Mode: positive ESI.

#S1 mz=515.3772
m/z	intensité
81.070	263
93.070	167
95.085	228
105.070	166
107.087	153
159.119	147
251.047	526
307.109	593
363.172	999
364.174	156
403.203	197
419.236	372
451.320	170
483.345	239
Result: Low-mass fragments fit 105.070 C8H9+, 95.085 C7H11+, 93.070 C7H9+, 81.070 C6H9+. No confident formula. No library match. Retention 5.9 min.

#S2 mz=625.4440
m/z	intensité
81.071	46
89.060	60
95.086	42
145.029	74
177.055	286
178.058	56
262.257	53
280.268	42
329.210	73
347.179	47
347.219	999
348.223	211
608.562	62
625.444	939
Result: Best ion formula, uncertain: C37H62NaO6+. A better scan would help confirm this. Retention 5.9 min.
Fragment ions: 95.086: C7H11+; 145.029: C9H5O2+; 177.055: C10H9O3+; 347.219: C19H32NaO4+; 625.444: C37H62NaO6+ (precursor)

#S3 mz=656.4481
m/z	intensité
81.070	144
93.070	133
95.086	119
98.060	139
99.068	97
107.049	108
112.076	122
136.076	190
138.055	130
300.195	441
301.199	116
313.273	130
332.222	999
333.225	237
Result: Low-mass fragments fit 95.086 C7H11+, 93.070 C7H9+, 81.070 C6H9+. Tentative formulas, best first: C34H62N3O9+ 0.14. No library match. Retention 5.9 min.

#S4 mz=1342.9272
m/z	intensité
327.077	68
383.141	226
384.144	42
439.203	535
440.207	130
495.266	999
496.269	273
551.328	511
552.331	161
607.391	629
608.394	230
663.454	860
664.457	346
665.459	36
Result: Best ion formula, uncertain: C84H130NO8P2+. Another ion of the same compound would help confirm this. Some main peaks are unassigned, so the spectrum may be mixed. Retention 5.9 min.

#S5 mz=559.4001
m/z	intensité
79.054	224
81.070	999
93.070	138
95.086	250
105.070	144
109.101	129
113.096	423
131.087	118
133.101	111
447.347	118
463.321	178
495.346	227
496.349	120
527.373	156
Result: Best ion formula, uncertain: C32H56NaO6+. Another ion of the same compound would help confirm this. Retention 5.9 min.
Fragment ions: 79.054: C6H7+; 81.070: C6H9+; 93.070: C7H9+; 95.086: C7H11+; 105.070: C8H9+; 109.101: C8H13+; 113.096: C7H13O+; 447.347: C28H47O4+; 527.373: C31H52NaO5+ (loss of CH4O)

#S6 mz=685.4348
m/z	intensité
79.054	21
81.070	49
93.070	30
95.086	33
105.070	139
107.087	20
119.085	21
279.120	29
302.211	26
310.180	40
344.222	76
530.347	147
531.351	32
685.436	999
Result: [M+Na]+ of C42H63O4P, probably Tris(2,4-di-tert-butylphenyl)phosphate, CC(C)(C)c1ccc(OP(=O)(Oc2ccc(C(C)(C)C)cc2C(C)(C)C)Oc2ccc(C(C)(C)C)cc2C(C)(C)C)c(C(C)(C)C)c1. Class: Organic phosphoric acids and derivatives. Another ion of the same compound would help confirm this. Retention 5.8 min.
Fragment ions: 79.054: C6H7+; 81.070: C6H9+; 93.070: C7H9+; 95.086: C7H11+; 105.070: C8H9+; 119.085: C9H11+; 530.347: C30H52NaO4P+•; 685.436: C42H63NaO4P+ (precursor)

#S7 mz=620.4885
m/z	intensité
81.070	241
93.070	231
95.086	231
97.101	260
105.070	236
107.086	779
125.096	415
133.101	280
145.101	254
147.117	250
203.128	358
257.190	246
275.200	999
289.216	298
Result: Best ion formula, uncertain: C37H66NO6+. Retention 5.9 min.
Fragment ions: 81.070: C6H9+; 93.070: C7H9+; 95.086: C7H11+; 97.101: C7H13+; 105.070: C8H9+; 107.086: C8H11+; 125.096: C8H13O+; 145.101: C11H13+; 147.117: C11H15+; 203.128: C10H19O4+; 257.190: C18H25O+; 275.200: C18H27O2+; 289.216: C19H29O2+

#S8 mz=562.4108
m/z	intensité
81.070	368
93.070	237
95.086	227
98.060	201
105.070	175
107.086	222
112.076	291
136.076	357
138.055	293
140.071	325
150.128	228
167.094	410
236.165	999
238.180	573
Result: Best ion formula, uncertain: C33H56NO6+. Retention 5.8 min.
Fragment ions: 81.070: C6H9+; 93.070: C7H9+; 95.086: C7H11+; 98.060: C5H8NO+; 105.070: C8H9+; 107.086: C8H11+; 112.076: C6H10NO+; 136.076: C8H10NO+; 138.055: C7H8NO2+; 140.071: C7H10NO2+; 150.128: C10H16N+; 167.094: C9H13NO2+•; 236.165: C14H22NO2+; 238.180: C14H24NO2+

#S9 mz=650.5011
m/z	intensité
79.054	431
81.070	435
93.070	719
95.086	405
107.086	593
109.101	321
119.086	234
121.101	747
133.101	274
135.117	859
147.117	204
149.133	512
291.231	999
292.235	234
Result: Low-mass fragments fit 149.133 C11H17+, 147.117 C11H15+, 135.117 C10H15+, 119.086 C9H11+, 109.101 C8H13+, 107.086 C8H11+, 95.086 C7H11+, 93.070 C7H9+, 81.070 C6H9+, 79.054 C6H7+. Tentative formulas, best first: C38H68NO7+ 0.45. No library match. Retention 5.8 min.

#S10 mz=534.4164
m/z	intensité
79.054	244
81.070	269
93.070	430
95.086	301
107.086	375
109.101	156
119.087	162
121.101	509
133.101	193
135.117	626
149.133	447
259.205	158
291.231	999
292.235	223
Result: Best ion formula, uncertain: C32H56NO5+. Retention 5.9 min.
Fragment ions: 79.054: C6H7+; 81.070: C6H9+; 93.070: C7H9+; 95.086: C7H11+; 107.086: C8H11+; 109.101: C8H13+; 135.117: C10H15+; 149.133: C11H17+; 259.205: C18H27O+; 291.231: C19H31O2+

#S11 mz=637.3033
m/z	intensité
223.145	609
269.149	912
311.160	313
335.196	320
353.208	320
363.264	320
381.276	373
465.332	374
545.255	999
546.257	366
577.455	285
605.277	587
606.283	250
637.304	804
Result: Neutral losses: CH4O to 605.277. No confident formula. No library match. Retention 6.0 min.

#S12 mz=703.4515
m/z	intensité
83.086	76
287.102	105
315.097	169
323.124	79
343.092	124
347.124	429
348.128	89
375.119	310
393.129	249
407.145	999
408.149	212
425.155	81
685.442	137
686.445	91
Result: Neutral losses: H2O to 685.442. Low-mass fragments fit 83.086 C6H11+. No confident formula. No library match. Retention 5.9 min.

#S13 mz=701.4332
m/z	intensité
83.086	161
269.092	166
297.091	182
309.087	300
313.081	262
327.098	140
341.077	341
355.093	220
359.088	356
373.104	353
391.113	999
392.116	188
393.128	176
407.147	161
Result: Low-mass fragments fit 83.086 C6H11+. No confident formula. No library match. Retention 6.0 min.

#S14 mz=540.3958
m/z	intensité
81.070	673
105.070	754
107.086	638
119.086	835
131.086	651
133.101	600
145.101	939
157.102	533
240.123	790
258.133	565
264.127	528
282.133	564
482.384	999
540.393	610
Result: Low-mass fragments fit 157.102 C12H13+, 145.101 C11H13+, 131.086 C10H11+, 119.086 C9H11+, 107.086 C8H11+, 105.070 C8H9+, 81.070 C6H9+. No confident formula. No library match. Retention 5.9 min.

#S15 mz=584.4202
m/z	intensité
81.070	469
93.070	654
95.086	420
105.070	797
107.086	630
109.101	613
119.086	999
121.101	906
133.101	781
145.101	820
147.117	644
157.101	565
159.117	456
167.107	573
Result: Low-mass fragments fit 159.117 C12H15+, 157.101 C12H13+, 147.117 C11H15+, 145.101 C11H13+, 119.086 C9H11+, 109.101 C8H13+, 107.086 C8H11+, 105.070 C8H9+, 95.086 C7H11+, 93.070 C7H9+, 81.070 C6H9+. No confident formula. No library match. Retention 6.0 min.

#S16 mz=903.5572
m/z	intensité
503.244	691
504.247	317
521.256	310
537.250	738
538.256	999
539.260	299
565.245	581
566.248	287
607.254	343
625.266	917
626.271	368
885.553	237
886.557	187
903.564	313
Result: Tentatively C=Cc1c(C)c2cc3nc(c4c5nc(cc6[nH]c(cc1[nH]2)c(C)c6CC)C(C)=C5C(=O)OC4(O)C(=O)OC)C(CCC(=O)OCC=C(C)CCCC(C)CCCC(C)CCCC(C)C)C3C or a related isomer (C55H74N4O7, [M+H]+). Class: Tetrapyrroles and derivatives. A better scan would help confirm this. Retention 5.9 min.
Structure candidates for C55H74N4O7 [M+H]+, most likely first: C=Cc1c(C)c2cc3nc(c4c5nc(cc6[nH]c(cc1[nH]2)c(C)c6CC)C(C)=C5C(=O)OC4(O)C(=O)OC)C(CCC(=O)OCC=C(C)CCCC(C)CCCC(C)CCCC(C)C)C3C 54%; not listed 46%
Fragment ions: 537.250: C32H33N4O4+; 565.245: C33H33N4O5+; 607.254: C35H35N4O6+; 625.266: C35H37N4O7+; 885.553: C55H73N4O6+ (loss of H2O); 886.557: C55H74N4O6+•; 903.564: C55H75N4O7+ (precursor)

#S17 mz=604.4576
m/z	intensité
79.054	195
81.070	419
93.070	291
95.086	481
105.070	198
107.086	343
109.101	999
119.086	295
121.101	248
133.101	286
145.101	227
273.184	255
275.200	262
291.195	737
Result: Tentative formulas, best first: C36H62NO6+ 0.63. The first would be C36H58O6 as [M+NH4]+. Assuming C36H62NO6+: assigned ions: 291.195 C18H27O3+, 275.200 C18H27O2+, 273.184 C18H25O2+, 145.101 C11H13+, 119.086 C9H11+, 109.101 C8H13+, 107.086 C8H11+, 105.070 C8H9+, 95.086 C7H11+, 93.070 C7H9+, 81.070 C6H9+, 79.054 C6H7+. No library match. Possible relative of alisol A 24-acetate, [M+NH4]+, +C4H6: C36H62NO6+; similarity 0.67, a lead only. Retention 5.8 min.

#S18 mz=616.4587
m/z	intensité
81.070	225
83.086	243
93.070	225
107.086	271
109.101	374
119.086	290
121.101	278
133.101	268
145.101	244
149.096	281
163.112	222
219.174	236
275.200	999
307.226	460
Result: Tentative formulas, best first: C37H62NO6+ 0.59; C34H66NO6S+ 0.08. The first would be C37H58O6 as [M+NH4]+. Assuming C37H62NO6+: fragment formulas: 307.226 C19H31O3+, 275.200 C18H27O2+, 219.174 C15H23O+, 163.112 C11H15O+, 149.096 C10H13O+, 145.101 C11H13+, 119.086 C9H11+, 109.101 C8H13+, 107.086 C8H11+, 93.070 C7H9+, 83.086 C6H11+, 81.070 C6H9+. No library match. Retention 5.9 min.

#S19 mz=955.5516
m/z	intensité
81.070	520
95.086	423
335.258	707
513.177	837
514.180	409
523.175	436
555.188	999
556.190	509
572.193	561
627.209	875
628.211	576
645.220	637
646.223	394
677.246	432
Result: Low-mass fragments fit 95.086 C7H11+, 81.070 C6H9+. No confident formula. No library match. Retention 5.9 min.

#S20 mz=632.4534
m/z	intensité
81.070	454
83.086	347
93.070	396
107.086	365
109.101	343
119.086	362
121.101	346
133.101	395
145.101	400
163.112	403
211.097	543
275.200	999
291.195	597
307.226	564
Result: Tentative formulas, best first: C37H62NO7+ 0.58. Assuming C37H62NO7+: fragments: 307.226 C19H31O3+, 291.195 C18H27O3+, 275.200 C18H27O2+, 211.097 C11H15O4+, 163.112 C11H15O+, 145.101 C11H13+, 119.086 C9H11+, 109.101 C8H13+, 107.086 C8H11+, 93.070 C7H9+, 83.086 C6H11+, 81.070 C6H9+. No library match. Retention 5.8 min.

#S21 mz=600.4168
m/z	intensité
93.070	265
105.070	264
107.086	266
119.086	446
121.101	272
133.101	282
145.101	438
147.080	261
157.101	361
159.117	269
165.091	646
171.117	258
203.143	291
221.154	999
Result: Best ion formula, uncertain: C40H55O4+. What was isolated is the M+1 isotope of that ion. Retention 5.8 min.

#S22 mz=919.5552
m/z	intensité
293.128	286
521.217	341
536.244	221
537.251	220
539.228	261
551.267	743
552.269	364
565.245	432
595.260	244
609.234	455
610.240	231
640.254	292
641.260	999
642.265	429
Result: Best ion formula, uncertain: C55H75N4O8+. Retention 5.9 min.
Fragment ions: 293.128: C18H17N2O2+; 536.244: C34H34NO5+; 539.228: C31H31N4O5+; 565.245: C33H33N4O5+; 595.260: C36H37NO7+•; 609.234: C34H33N4O7+; 610.240: C36H36NO8+; 640.254: C35H36N4O8+•; 641.260: C35H37N4O8+

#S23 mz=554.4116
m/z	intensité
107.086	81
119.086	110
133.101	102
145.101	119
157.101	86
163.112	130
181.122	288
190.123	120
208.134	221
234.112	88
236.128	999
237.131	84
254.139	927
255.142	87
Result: Low-mass fragments fit 157.101 C12H13+, 145.101 C11H13+, 119.086 C9H11+, 107.086 C8H11+. No confident formula. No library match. Retention 5.9 min.

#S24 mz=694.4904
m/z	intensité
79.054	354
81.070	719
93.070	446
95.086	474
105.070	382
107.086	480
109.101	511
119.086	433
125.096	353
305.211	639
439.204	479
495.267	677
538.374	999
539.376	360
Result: Low-mass fragments fit 119.086 C9H11+, 109.101 C8H13+, 107.086 C8H11+, 105.070 C8H9+, 95.086 C7H11+, 93.070 C7H9+, 81.070 C6H9+, 79.054 C6H7+. No confident formula. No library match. Retention 5.8 min.

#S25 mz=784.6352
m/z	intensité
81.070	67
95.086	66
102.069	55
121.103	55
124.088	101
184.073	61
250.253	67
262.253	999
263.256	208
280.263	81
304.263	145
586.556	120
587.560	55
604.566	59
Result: Low-mass fragments fit 95.086 C7H11+, 81.070 C6H9+. No confident formula. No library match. Retention 5.8 min.

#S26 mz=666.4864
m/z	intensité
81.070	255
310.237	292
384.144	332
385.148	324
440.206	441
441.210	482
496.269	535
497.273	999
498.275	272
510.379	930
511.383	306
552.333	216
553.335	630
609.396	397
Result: Low-mass fragments fit 81.070 C6H9+. No confident formula. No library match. Retention 5.9 min.

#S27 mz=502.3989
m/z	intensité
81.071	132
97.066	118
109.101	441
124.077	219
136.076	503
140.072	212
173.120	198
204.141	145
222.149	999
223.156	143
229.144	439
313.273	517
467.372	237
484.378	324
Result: Low-mass fragments fit 109.101 C8H13+, 97.066 C6H9O+, 81.071 C6H9+. No confident formula. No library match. Retention 6.0 min.

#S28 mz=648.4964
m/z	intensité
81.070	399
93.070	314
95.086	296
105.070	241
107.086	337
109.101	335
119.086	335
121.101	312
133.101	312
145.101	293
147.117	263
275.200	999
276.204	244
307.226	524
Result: Tentative formulas, best first: C35H71NO7P+ 0.59. The first would be C35H70NO7P as [M+H]+. Assuming C35H71NO7P+: fragments: 307.226 C19H31O3+, 275.200 C18H27O2+, 147.117 C11H15+, 145.101 C11H13+, 119.086 C9H11+, 109.101 C8H13+, 107.086 C8H11+, 105.070 C8H9+, 95.086 C7H11+, 93.070 C7H9+, 81.070 C6H9+. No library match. Retention 5.9 min.

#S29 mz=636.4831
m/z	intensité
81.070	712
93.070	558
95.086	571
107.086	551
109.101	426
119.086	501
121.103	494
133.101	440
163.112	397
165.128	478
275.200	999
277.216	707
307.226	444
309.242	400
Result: Best ion formula, uncertain: C37H66NO7+. Retention 5.8 min.
Fragment ions: 81.070: C6H9+; 93.070: C7H9+; 95.086: C7H11+; 107.086: C8H11+; 109.101: C8H13+; 119.086: C9H11+; 163.112: C11H15O+; 165.128: C11H17O+; 275.200: C18H27O2+; 277.216: C18H29O2+; 307.226: C19H31O3+; 309.242: C19H33O3+

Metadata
Species: Zea mays with Bacillus subtilis
Mass spectrometer: Q-Exactive
Preparation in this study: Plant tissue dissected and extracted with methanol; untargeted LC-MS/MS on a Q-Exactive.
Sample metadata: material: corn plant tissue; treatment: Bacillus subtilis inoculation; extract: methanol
Dataset: Corn-Bacillus Interaction V
